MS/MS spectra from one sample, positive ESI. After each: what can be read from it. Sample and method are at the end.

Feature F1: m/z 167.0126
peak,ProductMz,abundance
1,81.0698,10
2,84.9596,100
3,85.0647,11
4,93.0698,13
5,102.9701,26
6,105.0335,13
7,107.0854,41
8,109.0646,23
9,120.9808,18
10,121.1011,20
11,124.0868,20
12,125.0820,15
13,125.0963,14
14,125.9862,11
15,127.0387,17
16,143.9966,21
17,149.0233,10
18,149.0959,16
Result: Reads as calcium adduct ion (CaC5H7N2O2+). RT 374 s.

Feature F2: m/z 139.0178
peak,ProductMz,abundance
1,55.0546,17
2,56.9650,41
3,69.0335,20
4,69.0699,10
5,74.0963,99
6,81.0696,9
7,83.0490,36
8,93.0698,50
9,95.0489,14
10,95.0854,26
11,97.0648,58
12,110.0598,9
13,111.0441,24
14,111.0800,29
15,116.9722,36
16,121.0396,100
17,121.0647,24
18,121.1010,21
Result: Small ions: 55.0546 C4H7+. No formula scored well. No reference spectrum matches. RT 376 s.

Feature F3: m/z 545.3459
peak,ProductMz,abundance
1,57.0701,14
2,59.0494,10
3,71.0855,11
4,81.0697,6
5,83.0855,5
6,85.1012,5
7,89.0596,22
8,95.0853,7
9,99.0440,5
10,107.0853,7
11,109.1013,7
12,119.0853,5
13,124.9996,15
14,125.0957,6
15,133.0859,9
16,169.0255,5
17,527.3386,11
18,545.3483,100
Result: Best ion formula, uncertain: C32H49O7+. A better scan would help confirm this. RT 383 s.

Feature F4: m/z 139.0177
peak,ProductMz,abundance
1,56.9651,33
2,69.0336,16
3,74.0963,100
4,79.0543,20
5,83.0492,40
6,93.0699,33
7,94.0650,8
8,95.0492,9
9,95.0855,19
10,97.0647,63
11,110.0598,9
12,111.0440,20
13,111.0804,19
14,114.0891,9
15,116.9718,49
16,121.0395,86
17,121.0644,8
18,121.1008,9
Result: No formula scored well. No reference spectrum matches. RT 387 s.

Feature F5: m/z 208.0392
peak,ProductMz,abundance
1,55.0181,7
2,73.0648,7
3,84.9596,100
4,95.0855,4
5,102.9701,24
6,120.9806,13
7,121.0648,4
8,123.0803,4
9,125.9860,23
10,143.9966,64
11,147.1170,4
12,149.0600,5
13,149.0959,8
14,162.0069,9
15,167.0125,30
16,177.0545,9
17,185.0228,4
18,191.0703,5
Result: Reads as calcium adduct ion (CaC7H10N3O2+). A better scan would help confirm this. RT 388 s.

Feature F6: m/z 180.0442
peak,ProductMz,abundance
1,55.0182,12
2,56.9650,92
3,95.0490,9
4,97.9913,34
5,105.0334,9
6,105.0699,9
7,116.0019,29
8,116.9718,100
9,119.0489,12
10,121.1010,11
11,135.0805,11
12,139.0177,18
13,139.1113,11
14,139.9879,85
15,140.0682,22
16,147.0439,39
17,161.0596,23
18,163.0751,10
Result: Small ions: 105.0699 C8H9+, 55.0182 C3H3O+. No formula scored well. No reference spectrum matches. RT 394 s.

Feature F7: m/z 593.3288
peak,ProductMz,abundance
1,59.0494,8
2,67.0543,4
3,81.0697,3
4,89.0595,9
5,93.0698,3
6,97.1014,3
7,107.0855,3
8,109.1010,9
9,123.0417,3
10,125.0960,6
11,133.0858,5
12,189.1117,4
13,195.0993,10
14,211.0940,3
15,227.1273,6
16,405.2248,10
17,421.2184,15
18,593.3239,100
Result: Small ions: 109.1010 C8H13+, 89.0595 C4H9O2+, 59.0494 C3H7O+. Commonly read as 89.0595 (polyethylene glycol unit), though other structures fit. Ranked ion formulas (unconfirmed): C30H50NaO10+ 0.34. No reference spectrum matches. RT 396 s.

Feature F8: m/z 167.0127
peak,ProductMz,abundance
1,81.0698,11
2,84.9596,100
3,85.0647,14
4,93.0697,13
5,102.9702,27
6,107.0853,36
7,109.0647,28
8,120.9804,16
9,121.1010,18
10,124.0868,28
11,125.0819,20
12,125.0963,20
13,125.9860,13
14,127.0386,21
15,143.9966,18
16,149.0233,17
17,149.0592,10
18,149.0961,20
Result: Reads as calcium adduct ion (CaC5H7N2O2+). RT 396 s.

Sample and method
Source given for the study: built environment
Acquired on: Q Exactive
Extract: 50% ethanol
Material: cloth surface swab
Method: C18 positive ESI Q Exactive Plus
Surface location: floor_addIfOfficeOrLab
Setting: office building
Study: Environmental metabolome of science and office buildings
